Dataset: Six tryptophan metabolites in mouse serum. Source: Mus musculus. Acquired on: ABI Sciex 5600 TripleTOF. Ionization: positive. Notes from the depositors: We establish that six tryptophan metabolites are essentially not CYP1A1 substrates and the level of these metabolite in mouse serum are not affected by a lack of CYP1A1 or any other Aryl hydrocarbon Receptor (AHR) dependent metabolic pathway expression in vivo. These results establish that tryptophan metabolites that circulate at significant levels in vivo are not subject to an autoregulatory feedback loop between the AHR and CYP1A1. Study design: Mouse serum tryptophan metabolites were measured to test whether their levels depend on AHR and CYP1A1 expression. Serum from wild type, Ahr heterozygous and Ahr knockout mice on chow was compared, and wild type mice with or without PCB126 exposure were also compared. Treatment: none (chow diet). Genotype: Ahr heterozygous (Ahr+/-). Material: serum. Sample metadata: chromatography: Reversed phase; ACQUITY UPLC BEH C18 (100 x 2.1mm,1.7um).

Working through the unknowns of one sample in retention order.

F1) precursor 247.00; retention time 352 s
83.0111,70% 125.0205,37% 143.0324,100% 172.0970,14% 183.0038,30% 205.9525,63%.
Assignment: Likely inorganic or metal-containing ion. This scan alone may not settle the call.

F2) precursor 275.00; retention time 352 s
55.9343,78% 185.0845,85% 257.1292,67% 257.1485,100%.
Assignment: Likely inorganic or metal-containing ion. This scan alone may not settle the call.

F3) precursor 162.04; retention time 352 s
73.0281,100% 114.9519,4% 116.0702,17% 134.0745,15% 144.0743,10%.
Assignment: By mass alone: 73.0281 C3H5O2+. No confident formula. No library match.

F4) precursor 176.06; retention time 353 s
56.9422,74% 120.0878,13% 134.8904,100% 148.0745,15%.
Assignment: Likely inorganic or metal-containing ion. This scan alone may not settle the call.

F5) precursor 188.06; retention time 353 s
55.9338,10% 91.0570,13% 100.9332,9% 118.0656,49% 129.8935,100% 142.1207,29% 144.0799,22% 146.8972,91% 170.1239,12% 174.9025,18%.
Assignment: Likely inorganic or metal-containing ion. This scan alone may not settle the call.

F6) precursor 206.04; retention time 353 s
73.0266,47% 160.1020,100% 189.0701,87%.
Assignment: Likely siloxane background ion. This scan alone may not settle the call.

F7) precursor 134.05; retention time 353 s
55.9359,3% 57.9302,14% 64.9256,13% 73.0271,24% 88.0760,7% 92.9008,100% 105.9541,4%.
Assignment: Likely inorganic or metal-containing ion. This scan alone may not settle the call.

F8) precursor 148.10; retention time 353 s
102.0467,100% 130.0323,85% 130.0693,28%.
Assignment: Likely inorganic or metal-containing ion. This scan alone may not settle the call.

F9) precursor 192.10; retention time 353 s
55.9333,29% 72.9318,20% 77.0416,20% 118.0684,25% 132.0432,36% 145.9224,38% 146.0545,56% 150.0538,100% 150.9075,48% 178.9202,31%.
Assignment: Likely inorganic or metal-containing ion. This scan alone may not settle the call.

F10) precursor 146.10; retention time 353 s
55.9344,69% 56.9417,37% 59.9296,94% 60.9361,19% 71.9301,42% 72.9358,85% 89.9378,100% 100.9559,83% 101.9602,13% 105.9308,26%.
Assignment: Likely inorganic or metal-containing ion.

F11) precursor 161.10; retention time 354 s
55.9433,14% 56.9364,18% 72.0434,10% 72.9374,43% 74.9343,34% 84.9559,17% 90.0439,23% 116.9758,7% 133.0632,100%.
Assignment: Likely inorganic or metal-containing ion. This scan alone may not settle the call.

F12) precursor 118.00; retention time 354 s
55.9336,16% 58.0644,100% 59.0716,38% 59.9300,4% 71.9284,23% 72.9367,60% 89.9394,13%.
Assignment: Likely inorganic or metal-containing ion. The spectrum may be mixed.

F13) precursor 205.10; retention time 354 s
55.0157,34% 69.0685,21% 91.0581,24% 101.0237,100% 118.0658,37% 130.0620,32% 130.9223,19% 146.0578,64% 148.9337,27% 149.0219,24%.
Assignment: No confident formula. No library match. The spectrum may be mixed.

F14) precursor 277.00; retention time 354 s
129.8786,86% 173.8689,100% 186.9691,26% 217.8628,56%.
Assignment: Likely inorganic or metal-containing ion. This scan alone may not settle the call.

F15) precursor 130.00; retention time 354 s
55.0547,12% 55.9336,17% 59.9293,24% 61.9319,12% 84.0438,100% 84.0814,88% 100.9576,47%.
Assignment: Likely inorganic or metal-containing ion. This scan alone may not settle the call.
